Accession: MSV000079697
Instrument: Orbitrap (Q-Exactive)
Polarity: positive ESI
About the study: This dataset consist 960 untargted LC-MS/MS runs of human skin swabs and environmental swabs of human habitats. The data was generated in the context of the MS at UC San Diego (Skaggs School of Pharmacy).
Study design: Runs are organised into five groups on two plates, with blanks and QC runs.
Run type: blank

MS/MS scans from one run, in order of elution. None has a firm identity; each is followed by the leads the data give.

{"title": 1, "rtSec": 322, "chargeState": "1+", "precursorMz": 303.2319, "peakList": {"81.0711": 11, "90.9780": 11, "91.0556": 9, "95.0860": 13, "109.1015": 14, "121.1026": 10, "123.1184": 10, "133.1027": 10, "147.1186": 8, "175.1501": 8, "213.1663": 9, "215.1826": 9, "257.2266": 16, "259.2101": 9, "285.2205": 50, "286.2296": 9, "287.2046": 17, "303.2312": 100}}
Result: Ion formula C20H31O2+; adduct and structure open.

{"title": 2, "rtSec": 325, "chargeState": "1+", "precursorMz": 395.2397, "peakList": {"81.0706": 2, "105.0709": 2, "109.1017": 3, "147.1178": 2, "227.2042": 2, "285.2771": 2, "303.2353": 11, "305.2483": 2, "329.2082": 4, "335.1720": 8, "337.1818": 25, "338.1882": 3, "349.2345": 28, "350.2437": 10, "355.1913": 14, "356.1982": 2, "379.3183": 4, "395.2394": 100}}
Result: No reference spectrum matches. Formula: undetermined. Neutral losses: CH2O2 to 349.2345. By mass alone: 147.1178 C11H15+, 109.1017 C8H13+, 105.0709 C8H9+, 81.0706 C6H9+.

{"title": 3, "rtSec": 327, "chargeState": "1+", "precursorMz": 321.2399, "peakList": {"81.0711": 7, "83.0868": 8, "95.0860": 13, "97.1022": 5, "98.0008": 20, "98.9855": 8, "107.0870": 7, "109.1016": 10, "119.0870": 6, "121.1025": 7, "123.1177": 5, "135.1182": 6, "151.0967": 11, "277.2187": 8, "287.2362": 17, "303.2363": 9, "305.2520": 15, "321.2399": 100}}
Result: C18H34NaO3+; most likely C18H34O3 as [M+Na]+. No structure assigned.

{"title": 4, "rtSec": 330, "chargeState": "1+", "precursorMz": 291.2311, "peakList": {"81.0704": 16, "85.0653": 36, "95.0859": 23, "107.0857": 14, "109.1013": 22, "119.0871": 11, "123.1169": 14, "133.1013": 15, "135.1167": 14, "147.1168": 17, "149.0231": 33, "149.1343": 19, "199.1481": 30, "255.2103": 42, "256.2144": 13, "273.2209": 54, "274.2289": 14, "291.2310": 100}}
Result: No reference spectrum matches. Formula: undetermined. Neutral losses: H2O to 273.2209, 2 H2O to 255.2103. By mass alone: 147.1168 C11H15+, 135.1167 C10H15+, 133.1013 C10H13+, 123.1169 C9H15+, 109.1013 C8H13+, 107.0857 C8H11+, 95.0859 C7H11+, 85.0653 C5H9O+, 81.0704 C6H9+.

{"title": 5, "rtSec": 338, "chargeState": "1+", "precursorMz": 299.2580, "peakList": {"81.0704": [83, "C6H9+"], "83.0861": [87, "C6H11+"], "95.0860": [96, "C7H11+"], "97.1016": [100, "C7H13+"], "109.1015": [65, "C8H13+ (loss of C10H22O3)"], "111.1171": [39, "C8H15+ (loss of C10H20O3)"], "119.0856": [24, "C9H11+ (loss of C9H24O3)"], "121.1013": [28, "C9H13+ (loss of C9H22O3)"], "123.1170": [40, "C9H15+ (loss of C9H20O3)"], "133.1011": [35, "C10H13+ (loss of C8H22O3)"], "135.1169": [26, "C10H15+ (loss of C8H20O3)"], "147.1167": [31, "C11H15+ (loss of C7H20O3)"], "149.1325": [23, "C11H17+ (loss of C7H18O3)"], "161.1325": [26, "C12H17+ (loss of C6H18O3)"], "175.1477": 23, "245.2261": [52, "C18H29+ (loss of 3 H2O)"], "263.2365": 49, "283.2628": 62}}
Result: C18H35O3+; most likely C18H34O3 as [M+H]+. No structure assigned.
Structure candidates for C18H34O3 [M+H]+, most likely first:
- FA 18:1+1O, CCCCCCCCC1OC1CCCCCCCC(=O)O (0.31)
- 10-Oxooctadecanoic acid, CCCCCCCCC(=O)CCCCCCCCC(=O)O (0.05)
- 12-Oxooctadecanoic acid, CCCCCCC(=O)CCCCCCCCCCC(=O)O (0.04)
- something else (0.60)

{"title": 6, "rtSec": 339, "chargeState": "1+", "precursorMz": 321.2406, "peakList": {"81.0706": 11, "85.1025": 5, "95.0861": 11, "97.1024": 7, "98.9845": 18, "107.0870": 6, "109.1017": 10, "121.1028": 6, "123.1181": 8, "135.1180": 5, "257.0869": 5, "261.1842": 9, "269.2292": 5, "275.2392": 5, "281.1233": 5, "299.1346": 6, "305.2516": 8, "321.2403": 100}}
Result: Ion formula probably C18H34NaO3+. This scan alone may not settle the call.

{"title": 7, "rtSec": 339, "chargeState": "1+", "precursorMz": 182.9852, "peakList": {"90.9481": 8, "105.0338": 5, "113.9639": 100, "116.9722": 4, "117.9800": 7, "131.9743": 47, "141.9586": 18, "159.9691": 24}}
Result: Likely inorganic or metal-containing ion.

{"title": 8, "rtSec": 340, "chargeState": "1+", "precursorMz": 343.2233, "peakList": {"81.0710": [9, "C6H9+"], "83.0867": [8, "C6H11+"], "89.0609": 11, "95.0868": [13, "C7H11+"], "97.1021": [9, "C7H13+"], "105.0338": [43, "C7H5O+"], "109.1024": [13, "C8H13+"], "111.1180": [5, "C8H15+"], "121.1026": [5, "C9H13+"], "123.1180": [6, "C9H15+"], "133.0871": 4, "147.1178": [5, "C11H15+ (loss of C6H16N2O5)"], "156.1382": [31, "C9H18NO+ (loss of C8H13NO4)"], "163.0751": [71, "C10H11O2+ (loss of C7H20N2O3)"], "240.2348": 13, "245.2298": 4, "263.2383": 7, "343.2233": [100, "C17H31N2O5+ (precursor)"]}}
Result: Ion formula probably C17H31N2O5+. This scan alone may not settle the call.

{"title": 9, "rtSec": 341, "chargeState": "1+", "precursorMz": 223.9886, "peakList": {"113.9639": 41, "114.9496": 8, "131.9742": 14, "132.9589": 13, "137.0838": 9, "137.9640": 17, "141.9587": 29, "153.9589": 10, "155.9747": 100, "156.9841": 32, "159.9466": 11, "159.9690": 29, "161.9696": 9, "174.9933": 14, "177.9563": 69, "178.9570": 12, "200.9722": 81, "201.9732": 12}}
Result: Likely inorganic or metal-containing ion.

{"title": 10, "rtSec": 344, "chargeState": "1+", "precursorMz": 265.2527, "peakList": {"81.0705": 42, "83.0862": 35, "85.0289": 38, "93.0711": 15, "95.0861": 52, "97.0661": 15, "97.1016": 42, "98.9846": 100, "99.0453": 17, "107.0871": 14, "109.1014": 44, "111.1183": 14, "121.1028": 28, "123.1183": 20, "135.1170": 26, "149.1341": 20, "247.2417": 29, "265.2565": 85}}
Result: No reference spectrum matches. Formula: undetermined. By mass alone: 135.1170 C10H15+, 109.1014 C8H13+, 97.1016 C7H13+, 95.0861 C7H11+, 83.0862 C6H11+, 81.0705 C6H9+.

{"title": 11, "rtSec": 344, "chargeState": "1+", "precursorMz": 906.7769, "peakList": {"79.0548": [25, "C6H7+"], "81.0705": [94, "C6H9+"], "83.0862": [54, "C6H11+"], "93.0704": [39, "C7H9+"], "95.0860": [100, "C7H11+"], "97.1016": [45, "C7H13+"], "107.0860": [26, "C8H11+"], "109.1014": [63, "C8H13+"], "121.1013": [46, "C9H13+"], "123.1170": [28, "C9H15+"], "135.1172": [32, "C10H15+"], "149.1327": [22, "C11H17+"], "573.4873": [70, "C37H65O4+"], "574.4918": 34, "575.5020": 89, "576.5058": 42, "601.5194": [47, "C39H69O4+"], "602.5209": 24}}
Result: Ion formula probably C55H104NO8+.

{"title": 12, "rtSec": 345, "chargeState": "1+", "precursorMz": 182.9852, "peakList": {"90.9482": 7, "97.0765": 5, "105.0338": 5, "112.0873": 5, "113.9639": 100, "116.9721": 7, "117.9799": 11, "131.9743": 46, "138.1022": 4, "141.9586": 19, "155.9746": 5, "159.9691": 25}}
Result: Likely inorganic or metal-containing ion.

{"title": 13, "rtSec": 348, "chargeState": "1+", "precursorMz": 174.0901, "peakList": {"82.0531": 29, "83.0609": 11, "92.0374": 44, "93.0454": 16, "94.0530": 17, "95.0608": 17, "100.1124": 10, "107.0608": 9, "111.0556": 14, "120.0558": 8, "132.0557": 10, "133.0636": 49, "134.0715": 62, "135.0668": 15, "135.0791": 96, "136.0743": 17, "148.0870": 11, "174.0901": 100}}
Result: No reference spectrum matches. Formula: undetermined. By mass alone: 134.0715 C7H8N3+, 132.0557 C7H6N3+, 120.0558 C6H6N3+, 107.0608 C6H7N2+.

{"title": 14, "rtSec": 350, "chargeState": "1+", "precursorMz": 906.7757, "peakList": {"79.0548": [27, "C6H7+"], "81.0705": [100, "C6H9+"], "83.0861": [45, "C6H11+"], "93.0703": [40, "C7H9+"], "95.0860": [97, "C7H11+"], "97.1016": [31, "C7H13+"], "107.0858": [25, "C8H11+"], "109.1015": [54, "C8H13+"], "121.1013": [43, "C9H13+"], "123.1169": [26, "C9H15+"], "135.1168": [35, "C10H15+"], "149.1324": [18, "C11H17+"], "573.4875": [61, "C37H65O4+"], "574.4915": 25, "575.5027": [90, "C37H67O4+"], "576.5062": 39, "589.4794": 18, "601.5183": [38, "C39H69O4+"]}}
Result: Ion formula probably C55H104NO8+.

{"title": 15, "rtSec": 351, "chargeState": "1+", "precursorMz": 932.7925, "peakList": {"79.0548": [25, "C6H7+"], "81.0705": [85, "C6H9+"], "83.0861": [31, "C6H11+"], "93.0704": [35, "C7H9+"], "95.0860": [100, "C7H11+"], "97.1016": [24, "C7H13+"], "107.0859": [30, "C8H11+"], "109.1015": [53, "C8H13+"], "117.0912": [17, "C6H13O2+"], "121.1014": [32, "C9H13+"], "123.1172": [22, "C9H15+"], "135.1168": [28, "C10H15+"], "149.1324": [19, "C11H17+"], "599.5027": [47, "C39H67O4+"], "600.5042": 23, "601.5179": 81, "602.5208": 38, "617.5114": 15}}
Result: Ion formula probably C57H106NO8+.
